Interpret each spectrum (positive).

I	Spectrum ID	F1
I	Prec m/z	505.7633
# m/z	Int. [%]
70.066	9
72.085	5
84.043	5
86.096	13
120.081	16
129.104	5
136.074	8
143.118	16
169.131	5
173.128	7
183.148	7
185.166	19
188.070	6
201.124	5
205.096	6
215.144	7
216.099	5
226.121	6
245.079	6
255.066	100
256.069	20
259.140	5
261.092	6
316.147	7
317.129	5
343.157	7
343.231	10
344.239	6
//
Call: By mass alone: 143.118 C7H15N2O+, 120.081 C8H10N+, 86.096 C5H12N+, 70.066 C4H8N+. No confident formula. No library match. Eluted at 203 s.

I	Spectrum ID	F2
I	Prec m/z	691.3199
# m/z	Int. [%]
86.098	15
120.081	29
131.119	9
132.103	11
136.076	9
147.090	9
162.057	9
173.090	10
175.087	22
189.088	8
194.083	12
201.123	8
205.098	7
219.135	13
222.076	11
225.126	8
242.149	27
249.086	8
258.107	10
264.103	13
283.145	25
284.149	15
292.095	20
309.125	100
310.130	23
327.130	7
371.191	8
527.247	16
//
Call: Ion formula probably C33H47N4O12+. This scan alone may not settle the call. Eluted at 189 s.
Peak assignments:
371.191 = C15H31O10+
309.125 = C18H17N2O3+
284.149 = C14H22NO5+
283.145 = C17H19N2O2+
264.103 = C17H14NO2+
249.086 = C12H13N2O4+
222.076 = C11H12NO4+
205.098 = C11H13N2O2+
201.123 = C9H17N2O3+
189.088 = C7H13N2O4+
175.087 = C10H11N2O+
136.076 = C8H10NO+
132.103 = C6H14NO2+
131.119 = C6H15N2O+
120.081 = C8H10N+

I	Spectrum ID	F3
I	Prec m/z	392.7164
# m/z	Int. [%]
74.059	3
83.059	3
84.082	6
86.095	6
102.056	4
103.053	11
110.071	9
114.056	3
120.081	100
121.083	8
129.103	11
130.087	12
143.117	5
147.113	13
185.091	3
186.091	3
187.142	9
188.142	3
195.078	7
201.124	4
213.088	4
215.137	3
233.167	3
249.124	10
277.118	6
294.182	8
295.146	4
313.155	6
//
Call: By mass alone: 147.113 C6H15N2O2+, 130.087 C6H12NO2+, 129.103 C6H13N2O+, 120.081 C8H10N+, 110.071 C5H8N3+. No confident formula. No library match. Eluted at 202 s.

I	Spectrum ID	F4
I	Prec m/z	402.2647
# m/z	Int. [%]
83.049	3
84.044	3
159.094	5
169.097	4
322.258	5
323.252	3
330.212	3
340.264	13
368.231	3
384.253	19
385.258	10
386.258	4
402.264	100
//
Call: Ion formula probably C24H36NO4+. This scan alone may not settle the call. Eluted at 209 s.
Candidates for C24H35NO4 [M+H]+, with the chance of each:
Aspochalasin D, CC1=CC2C=C(C)C(C)C3C(CC(C)C)N=C(O)C23C(=O)C=CC(O)C(O)CC1, p=0.12
Aspochalasin S, CC1=CC2C=C(C)C(C)C3C(CC(C)C)NC(=O)C23C(=O)CC(O)C(=O)CCC1, p=0.04
Aspochalasin P, CC1=CC2C=C(C)C(C)C3C(CC(C)C)NC(=O)C23C(=O)CCC(=O)C(O)CC1, p=0.03
other, p=0.81
Peak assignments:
402.264 = C24H36NO4+ (precursor)
384.253 = C24H34NO3+ loss of H2O
340.264 = C23H34NO+ loss of CH2O3
84.044 = C4H6NO+
83.049 = C5H7O+

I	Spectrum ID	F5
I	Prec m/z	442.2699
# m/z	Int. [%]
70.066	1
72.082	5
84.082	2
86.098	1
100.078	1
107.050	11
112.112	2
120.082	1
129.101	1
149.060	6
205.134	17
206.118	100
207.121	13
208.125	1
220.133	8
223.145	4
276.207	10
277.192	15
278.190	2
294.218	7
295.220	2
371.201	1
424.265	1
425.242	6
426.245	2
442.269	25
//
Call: Likely formula C25H35N3O4 ([M+H]+, ion C25H36N3O4+). Class: Phenols. Eluted at 186 s.
Candidates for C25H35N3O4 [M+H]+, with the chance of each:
NCCCCN(CCCNC(=O)CCc1ccc(O)cc1)C(=O)CCc1ccc(O)cc1 (in silico), p=0.11
O=C(CCc1ccc(O)cc1)NCCCCNCCCNC(=O)CCc1ccc(O)cc1 (in silico), p=0.05
other, p=0.84
Peak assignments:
442.269 = C25H36N3O4+ (precursor)
294.218 = C16H28N3O2+ loss of C9H8O2
277.192 = C16H25N2O2+ loss of C9H11NO2
276.207 = C16H26N3O+ loss of C9H10O3
223.145 = C12H19N2O2+
220.133 = C13H18NO2+
206.118 = C12H16NO2+
205.134 = C12H17N2O+
149.060 = C9H9O2+
107.050 = C7H7O+

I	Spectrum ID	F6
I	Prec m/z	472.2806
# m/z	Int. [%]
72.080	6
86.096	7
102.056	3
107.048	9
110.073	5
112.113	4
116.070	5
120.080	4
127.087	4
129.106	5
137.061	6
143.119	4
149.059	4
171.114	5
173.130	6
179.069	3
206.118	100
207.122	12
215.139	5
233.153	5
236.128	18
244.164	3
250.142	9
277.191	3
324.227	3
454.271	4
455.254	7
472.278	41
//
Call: Likely formula C26H37N3O5 ([M+H]+, ion C26H38N3O5+). Class: Phenols. Eluted at 191 s.
Candidates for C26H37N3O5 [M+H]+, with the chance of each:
COc1cc(CCC(=O)NCCCCNCCCNC(=O)CCc2ccc(O)cc2)ccc1O (in silico), p=0.17
COc1cc(CCC(=O)NCCCCNCCCNC(=O)CCc2cccc(O)c2)ccc1O (in silico), p=0.03
other, p=0.80
Peak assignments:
472.278 = C26H38N3O5+ (precursor)
455.254 = C26H35N2O5+ loss of NH3
236.128 = C13H18NO3+
233.153 = C15H21O2+
215.139 = C10H19N2O3+
206.118 = C12H16NO2+
171.114 = C8H15N2O2+
149.059 = C9H9O2+
127.087 = C6H11N2O+
116.070 = C5H10NO2+
107.048 = C7H7O+
86.096 = C5H12N+
72.080 = C4H10N+

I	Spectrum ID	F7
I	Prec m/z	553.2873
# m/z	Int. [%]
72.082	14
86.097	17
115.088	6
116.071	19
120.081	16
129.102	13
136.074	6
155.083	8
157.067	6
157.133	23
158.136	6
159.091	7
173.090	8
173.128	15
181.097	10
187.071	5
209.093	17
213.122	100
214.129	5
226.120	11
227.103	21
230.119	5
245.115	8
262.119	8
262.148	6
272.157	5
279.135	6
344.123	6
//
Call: By mass alone: 159.091 C10H11N2+, 157.133 C8H17N2O+, 129.102 C6H13N2O+, 120.081 C8H10N+, 116.071 C5H10NO2+, 86.097 C5H12N+. No confident formula. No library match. Eluted at 187 s.

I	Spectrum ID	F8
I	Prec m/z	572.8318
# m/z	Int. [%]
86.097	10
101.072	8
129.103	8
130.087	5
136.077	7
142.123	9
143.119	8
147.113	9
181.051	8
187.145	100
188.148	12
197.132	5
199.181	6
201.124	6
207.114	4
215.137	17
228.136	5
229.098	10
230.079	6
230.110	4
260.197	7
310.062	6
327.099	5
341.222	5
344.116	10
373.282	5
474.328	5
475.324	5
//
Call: By mass alone: 147.113 C6H15N2O2+, 142.123 C8H16NO+, 129.103 C6H13N2O+, 101.072 C4H9N2O+, 86.097 C5H12N+. No confident formula. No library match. Eluted at 202 s.

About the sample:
Source: Acinonyx jubatus
Acquired on: maXis
Study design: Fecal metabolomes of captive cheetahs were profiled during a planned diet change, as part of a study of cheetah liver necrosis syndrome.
Method: C18 UHPLC, maXis Q-TOF, positive mode
Extract: 50% methanol
Treatment: beef-only diet
Material: feces
Title: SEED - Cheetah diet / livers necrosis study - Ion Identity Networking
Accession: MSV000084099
